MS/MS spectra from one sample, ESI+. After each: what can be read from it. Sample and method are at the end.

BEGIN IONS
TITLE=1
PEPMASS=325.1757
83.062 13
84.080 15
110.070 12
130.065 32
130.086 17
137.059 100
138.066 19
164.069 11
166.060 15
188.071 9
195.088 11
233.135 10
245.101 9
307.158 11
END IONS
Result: By mass alone: 138.066 C6H8N3O+, 130.086 C6H12NO2+, 130.065 C9H8N+. No formula scored well. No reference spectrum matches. Eluted at 0.9 min.

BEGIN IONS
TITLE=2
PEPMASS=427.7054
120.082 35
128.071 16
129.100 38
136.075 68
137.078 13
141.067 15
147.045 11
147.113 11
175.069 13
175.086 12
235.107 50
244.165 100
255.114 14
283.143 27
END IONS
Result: By mass alone: 147.113 C6H15N2O2+, 136.075 C8H10NO+. No formula scored well. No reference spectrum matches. Eluted at 2.6 min.

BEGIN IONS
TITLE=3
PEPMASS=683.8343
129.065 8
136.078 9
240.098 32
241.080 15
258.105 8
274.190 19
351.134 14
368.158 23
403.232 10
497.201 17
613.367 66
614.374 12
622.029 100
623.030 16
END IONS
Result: By mass alone: 129.065 C5H9N2O2+. No formula scored well. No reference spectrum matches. Eluted at 3.0 min.

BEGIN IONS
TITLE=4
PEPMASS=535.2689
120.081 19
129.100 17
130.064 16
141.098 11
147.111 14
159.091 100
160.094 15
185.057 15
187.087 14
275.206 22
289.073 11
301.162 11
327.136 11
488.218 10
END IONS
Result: By mass alone: 159.091 C10H11N2+, 120.081 C8H10N+. No formula scored well. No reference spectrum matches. Eluted at 3.4 min.

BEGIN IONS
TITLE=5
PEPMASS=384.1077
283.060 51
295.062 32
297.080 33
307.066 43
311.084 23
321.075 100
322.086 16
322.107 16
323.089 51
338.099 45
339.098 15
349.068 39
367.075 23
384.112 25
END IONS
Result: Composition C20H18NO7+; not identified further. Eluted at 3.5 min.

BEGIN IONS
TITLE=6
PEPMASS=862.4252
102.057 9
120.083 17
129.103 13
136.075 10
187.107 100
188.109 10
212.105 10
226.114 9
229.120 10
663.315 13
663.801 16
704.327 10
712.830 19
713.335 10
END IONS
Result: By mass alone: 136.075 C8H10NO+. No formula scored well. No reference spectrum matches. Eluted at 3.9 min.

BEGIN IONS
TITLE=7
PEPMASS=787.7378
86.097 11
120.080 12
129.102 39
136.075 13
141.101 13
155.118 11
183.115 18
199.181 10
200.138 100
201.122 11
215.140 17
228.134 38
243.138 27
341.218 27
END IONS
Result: By mass alone: 155.118 C8H15N2O+, 129.102 C6H13N2O+, 120.080 C8H10N+, 86.097 C5H12N+. No formula scored well. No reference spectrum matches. Eluted at 4.2 min.

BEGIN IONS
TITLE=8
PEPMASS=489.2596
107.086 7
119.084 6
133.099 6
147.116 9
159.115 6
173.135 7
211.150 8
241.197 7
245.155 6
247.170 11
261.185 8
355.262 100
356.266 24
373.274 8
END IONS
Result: Ion formula probably C24H42O8P+. Eluted at 4.6 min.

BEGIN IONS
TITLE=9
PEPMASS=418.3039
110.071 100 C5H8N3+
119.086 17
156.076 95 C6H10N3O2+
157.080 18
161.133 7 C12H17+
173.134 9
209.153 6 C13H21O2+
357.281 15
402.308 7
412.203 11
413.232 7
415.280 15
416.286 35
418.303 10 precursor
END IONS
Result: Ion formula probably C24H40N3O3+. A better scan would help confirm this. (p = 0.72). Eluted at 5.9 min.
Candidates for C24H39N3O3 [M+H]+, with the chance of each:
- His-C18:2, CCCCCC=CCC=CCCCCCCCC(=O)NC(Cc1ncc[nH]1)C(=O)O (0.10)
- not listed (0.90)

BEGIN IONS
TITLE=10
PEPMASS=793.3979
135.118 18
136.072 12
177.165 18
189.163 28 C14H21+
191.178 80 C14H23+
201.170 17
203.178 82
204.181 11
205.194 46 C15H25+
249.184 48 C16H25O2+
250.181 15
261.185 14 C17H25O2+
439.357 100 C30H47O2+
440.362 31
END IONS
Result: Ion formula probably C41H61O15+. This ion alone may not settle the call. (p = 0.54). Eluted at 6.2 min.

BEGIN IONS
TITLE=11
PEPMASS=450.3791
79.053 9
95.085 10 C7H11+
109.100 34
120.080 100
121.080 10
144.080 17
166.088 49
167.020 10
184.085 9
199.132 14 C11H19O3+
249.262 10
267.271 9
380.333 10
436.320 35
END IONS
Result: Ion formula probably C24H52NO6+. This ion alone may not settle the call. (p = 0.59). Eluted at 7.2 min.

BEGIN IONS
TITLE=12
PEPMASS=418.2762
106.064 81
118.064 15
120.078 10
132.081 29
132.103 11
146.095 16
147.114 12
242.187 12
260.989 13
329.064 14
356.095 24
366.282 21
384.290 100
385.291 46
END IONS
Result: By mass alone: 132.081 C9H10N+, 106.064 C7H8N+. No formula scored well. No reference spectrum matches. Eluted at 8.1 min.

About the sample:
Organism or sample type: Mus musculus
Acquired on: impact
Run details: material: caecum tissue; method: C18 RP-UHPLC, Bruker Maxis Impact, positive ESI; extract: methanol-water (1:1); health: healthy
Project: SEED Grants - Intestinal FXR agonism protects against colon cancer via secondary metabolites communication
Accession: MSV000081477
